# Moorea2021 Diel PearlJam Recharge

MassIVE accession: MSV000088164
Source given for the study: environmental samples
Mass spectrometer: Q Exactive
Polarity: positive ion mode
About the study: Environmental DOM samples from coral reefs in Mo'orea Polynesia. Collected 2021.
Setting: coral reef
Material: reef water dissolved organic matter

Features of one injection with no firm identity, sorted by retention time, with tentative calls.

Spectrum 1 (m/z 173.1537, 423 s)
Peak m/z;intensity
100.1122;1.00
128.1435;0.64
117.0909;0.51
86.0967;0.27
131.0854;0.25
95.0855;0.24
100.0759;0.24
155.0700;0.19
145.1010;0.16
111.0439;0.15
Precursor loses C4H8 to 117.0909. By mass alone: 128.1435 C8H18N+, 117.0909 C6H13O2+, 100.1122 C6H14N+, 100.0759 C5H10NO+.

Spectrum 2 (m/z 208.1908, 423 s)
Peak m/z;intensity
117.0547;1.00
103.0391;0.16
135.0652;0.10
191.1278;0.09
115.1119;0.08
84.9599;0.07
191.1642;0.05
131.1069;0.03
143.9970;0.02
C10H26NO3+; most likely C10H22O3 as [M+NH4]+. No structure assigned. Some main peaks are unassigned, so the spectrum may be mixed.

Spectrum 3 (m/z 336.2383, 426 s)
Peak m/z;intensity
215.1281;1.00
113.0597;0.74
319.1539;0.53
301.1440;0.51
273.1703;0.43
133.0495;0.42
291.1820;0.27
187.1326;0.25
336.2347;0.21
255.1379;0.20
Ion formula probably C16H34NO6+. A better scan would help confirm this. Some main peaks are unassigned, so the spectrum may be mixed.

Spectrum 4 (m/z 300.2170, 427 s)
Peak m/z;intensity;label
111.0442;1.00;C6H7O2+
237.1488;0.98;C14H21O3+ (loss of C2H9NO)
219.1384;0.95;C14H19O2+ (loss of C2H11NO2)
195.1019;0.85;
283.1544;0.74;
121.1013;0.53;C9H13+
135.0804;0.46;C9H11O+
107.0855;0.46;C8H11+
99.0440;0.44;C5H7O2+
265.1434;0.40;
C16H30NO4+; most likely C16H26O4 as [M+NH4]+. No structure assigned. (p = 0.84)

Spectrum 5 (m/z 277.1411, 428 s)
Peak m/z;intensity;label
277.1411;1.00;C14H22NaO4+ (precursor)
157.0498;0.53;C7H9O4+
133.0496;0.08;C5H9O4+
129.0184;0.05;C5H5O4+
105.0184;0.04;C3H5O4+
187.1331;0.03;C10H19O3+ (loss of C4H3NaO)
245.0785;0.03;
139.0027;0.02;
203.0915;0.02;
115.0388;0.01;
Ion formula probably C14H22NaO4+. This ion alone may not settle the call. (p = 0.72)

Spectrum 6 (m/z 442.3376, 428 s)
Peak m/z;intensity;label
117.0911;1.00;C6H13O2+
175.1331;0.41;C9H19O3+
233.1750;0.15;C12H25O4+
425.3111;0.14;C21H45O8+ (loss of NH3)
99.0442;0.12;C5H7O2+
115.0754;0.10;C6H11O2+
251.1858;0.06;C12H27O5+
89.0597;0.05;C4H9O2+ from *COC(C)CO
99.0806;0.05;C6H11O+
101.0961;0.04;
Likely PPG (7), CC(O)COC(C)COC(C)COC(C)COC(C)COC(C)COC(C)CO (C21H44O8, [M+NH4]+). (p = 0.75).
Chance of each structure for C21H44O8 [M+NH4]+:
  PPG (7), CC(O)COC(C)COC(C)COC(C)COC(C)COC(C)COC(C)CO: 0.75
  CC(O)COCC(C)OCC(C)OCC(C)OCC(C)OCC(C)OCC(C)O: 0.04
  not listed: 0.21

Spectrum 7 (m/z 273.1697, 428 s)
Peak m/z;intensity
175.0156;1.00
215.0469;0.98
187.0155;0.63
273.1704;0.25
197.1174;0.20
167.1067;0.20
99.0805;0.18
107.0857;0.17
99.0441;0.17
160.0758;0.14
Ion formula probably C14H25O5+. This ion alone may not settle the call. Some main peaks are unassigned, so the spectrum may be mixed.

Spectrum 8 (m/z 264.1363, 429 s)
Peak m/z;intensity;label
232.1100;1.00;C11H19ClNO2+ (loss of CH4O)
204.1150;0.79;C10H19ClNO+ (loss of C2H4O2)
122.0731;0.18;C5H13ClN+
264.1363;0.08;C12H23ClNO3+ (precursor)
111.0441;0.07;C6H7O2+
105.0466;0.04;C5H10Cl+
115.0754;0.04;
186.1044;0.03;
129.0546;0.03;
85.0649;0.03;
Ion formula probably C12H23ClNO3+. (p = 0.60)

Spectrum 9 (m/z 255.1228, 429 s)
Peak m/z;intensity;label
135.0805;1.00;C9H11O+
237.1683;0.95;
111.0442;0.57;C6H7O2+
195.1017;0.54;C11H15O3+ (loss of C2H4O2)
107.0856;0.48;C8H11+
96.0808;0.34;
124.0839;0.29;
123.0805;0.27;C8H11O+
97.0841;0.26;
95.0856;0.12;C7H11+
C13H19O5+; most likely C13H18O5 as [M+H]+. No structure assigned. (p = 0.84)

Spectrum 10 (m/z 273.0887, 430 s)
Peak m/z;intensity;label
215.0469;1.00;C9H12O4P+ (loss of C3H6O)
175.0156;0.89;C6H8O4P+ (loss of C6H10O)
187.0156;0.50;C7H8O4P+ (loss of C5H10O)
99.0805;0.20;C6H11O+
117.0700;0.09;C9H9+
273.0884;0.07;C12H18O5P+ (precursor)
205.0261;0.05;C7H10O5P+ (loss of C5H8)
98.9842;0.05;H4O4P+
115.0543;0.04;
95.0492;0.03;
Ion formula probably C12H18O5P+. (p = 0.78)

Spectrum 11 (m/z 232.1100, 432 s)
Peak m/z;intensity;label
204.1151;1.00;C10H19ClNO+ (loss of CO)
200.1551;0.46;
232.1096;0.33;C11H19ClNO2+ (precursor)
172.1605;0.24;
170.1544;0.18;
122.0733;0.13;C5H13ClN+
198.1493;0.13;
161.1325;0.10;
95.0856;0.08;C7H11+
165.0909;0.08;
C11H19ClNO2+; most likely C11H20ClNO3 as [M+H-H2O]+. No structure assigned. A better scan would help confirm this. (p = 0.82).
Chance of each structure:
  O=C(O)CCCCC(=O)NCCCCCCl as [M+H-H2O]+ (in silico): 0.12
  1-(5-chloropentyl)azepane-2,7-dione, O=C1CCCCC(=O)N1CCCCCCl as [M+H]+: 0.04
  not listed: 0.84

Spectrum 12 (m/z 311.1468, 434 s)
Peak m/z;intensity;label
311.1476;1.00;C14H24NaO6+ (precursor)
119.0857;0.24;C9H11+
123.0805;0.18;C8H11O+
234.1072;0.14;
109.0648;0.11;C7H9O+
100.1123;0.11;
166.0992;0.09;C10H14O2+•
85.0649;0.08;C5H9O+
293.2604;0.07;
107.0857;0.07;C8H11+
Ion formula probably C14H24NaO6+. This ion alone may not settle the call. (p = 0.86)

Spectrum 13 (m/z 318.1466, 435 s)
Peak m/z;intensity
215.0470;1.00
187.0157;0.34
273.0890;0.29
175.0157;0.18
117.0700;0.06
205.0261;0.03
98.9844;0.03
Candidate ion formulas, none certain: C14H25NO5P+, score 0.76; C19H21NNaO2+, score 0.10. The first would be C14H24NO5P as [M+H]+. Assuming C14H25NO5P+: fragments: 273.0890 C12H18O5P+, 215.0470 C9H12O4P+, 187.0157 C7H8O4P+, 175.0157 C6H8O4P+, 117.0700 C9H9+. Precursor loses C2H7N to 273.0890.

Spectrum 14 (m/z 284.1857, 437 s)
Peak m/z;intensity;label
163.0755;1.00;
114.0915;0.70;
252.0558;0.45;
267.1589;0.37;C15H23O4+ (loss of NH3)
249.1483;0.35;C15H21O3+ (loss of H2O + NH3)
224.0600;0.30;
126.0918;0.27;
221.1539;0.19;C14H21O2+ (loss of CH5NO2)
252.1286;0.19;
105.0336;0.18;C7H5O+
Composition C15H26NO4+; not identified further. (p = 0.97)

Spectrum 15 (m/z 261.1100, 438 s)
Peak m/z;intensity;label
261.1100;1.00;C13H18NaO4+ (precursor)
115.0755;0.15;C6H11O2+
111.0441;0.13;C6H7O2+
143.0704;0.09;C7H11O3+
161.0811;0.09;C7H13O4+
129.0547;0.09;C6H9O3+
83.0857;0.07;C6H11+
129.0910;0.04;C7H13O2+
147.0653;0.03;C6H11O4+
229.1443;0.03;
C13H18NaO4+; most likely C13H18O4 as [M+Na]+. No structure assigned. (p = 0.86)
